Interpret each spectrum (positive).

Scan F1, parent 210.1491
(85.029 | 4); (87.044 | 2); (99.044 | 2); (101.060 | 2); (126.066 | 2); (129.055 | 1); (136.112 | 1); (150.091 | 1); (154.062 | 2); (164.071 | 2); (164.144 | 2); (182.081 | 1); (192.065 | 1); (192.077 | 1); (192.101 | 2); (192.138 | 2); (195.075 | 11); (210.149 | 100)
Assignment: Best ion formula, uncertain: C12H20NO2+. tR 1.9 min.

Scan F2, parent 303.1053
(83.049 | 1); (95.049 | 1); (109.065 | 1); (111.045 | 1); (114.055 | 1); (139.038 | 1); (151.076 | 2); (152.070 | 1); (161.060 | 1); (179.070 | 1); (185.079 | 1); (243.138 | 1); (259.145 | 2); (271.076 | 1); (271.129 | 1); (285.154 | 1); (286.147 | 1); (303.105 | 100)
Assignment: The ion is C11H20NaO8+. A better scan would help confirm this. tR 1.8 min.

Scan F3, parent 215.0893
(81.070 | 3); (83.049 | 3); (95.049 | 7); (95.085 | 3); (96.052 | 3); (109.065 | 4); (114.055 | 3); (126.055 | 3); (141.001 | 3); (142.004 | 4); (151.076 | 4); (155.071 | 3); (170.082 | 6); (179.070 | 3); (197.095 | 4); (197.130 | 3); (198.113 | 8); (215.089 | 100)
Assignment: Best ion formula, uncertain: C8H16NaO5+. This spectrum alone may not be enough to confirm it. tR 1.8 min.

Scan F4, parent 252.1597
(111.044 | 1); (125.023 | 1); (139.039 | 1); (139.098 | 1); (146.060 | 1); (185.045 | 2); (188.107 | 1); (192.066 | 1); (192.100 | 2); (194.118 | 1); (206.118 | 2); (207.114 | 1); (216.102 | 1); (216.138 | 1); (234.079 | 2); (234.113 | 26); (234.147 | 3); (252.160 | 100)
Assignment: Best ion formula, uncertain: C14H22NO3+. tR 1.8 min.

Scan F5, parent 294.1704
(111.044 | 1) C6H7O2+; (124.076 | 1) C7H10NO+; (126.055 | 1) C6H8NO2+; (152.071 | 1) C8H10NO2+; (206.081 | 1) C11H12NO3+ (loss of C5H12O); (206.118 | 1) C12H16NO2+ (loss of C4H8O2); (230.081 | 1); (234.113 | 1) C13H16NO3+ (loss of C3H8O); (234.149 | 2) C14H20NO2+ (loss of C2H4O2); (248.092 | 1); (249.124 | 1); (258.113 | 1); (262.129 | 1); (276.084 | 2); (276.125 | 3); (276.163 | 2); (277.118 | 2); (294.171 | 100) C16H24NO4+ (precursor)
Assignment: Best ion formula, uncertain: C16H24NO4+. tR 2.0 min.

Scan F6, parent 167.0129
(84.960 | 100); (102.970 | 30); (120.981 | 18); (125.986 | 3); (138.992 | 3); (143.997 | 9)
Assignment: Likely inorganic or metal-containing ion. tR 2.0 min.

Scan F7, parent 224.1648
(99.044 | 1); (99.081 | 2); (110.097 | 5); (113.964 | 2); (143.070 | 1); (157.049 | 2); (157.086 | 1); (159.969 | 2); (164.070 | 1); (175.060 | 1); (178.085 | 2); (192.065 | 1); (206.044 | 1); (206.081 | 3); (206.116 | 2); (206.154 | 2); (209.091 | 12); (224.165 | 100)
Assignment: Best ion formula, uncertain: C13H22NO2+. A better scan would help confirm this. tR 1.9 min.

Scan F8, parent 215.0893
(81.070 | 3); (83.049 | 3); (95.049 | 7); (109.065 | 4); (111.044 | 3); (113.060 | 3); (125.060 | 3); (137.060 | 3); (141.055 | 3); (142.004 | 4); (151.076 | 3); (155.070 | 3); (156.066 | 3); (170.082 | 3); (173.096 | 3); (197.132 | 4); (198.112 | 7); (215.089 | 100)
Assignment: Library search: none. Formula: undetermined. By mass alone: 170.082 C8H12NO3+, 156.066 C7H10NO3+, 141.055 C7H9O3+. tR 1.9 min.

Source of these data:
Source given for the study: environmental samples
Instrument: Q Exactive
Sample: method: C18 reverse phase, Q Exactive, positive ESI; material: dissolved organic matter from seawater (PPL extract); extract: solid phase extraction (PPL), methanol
Data set: Lab ETNP 2017 and 2018
Keywords: DOM, marine metabolomes
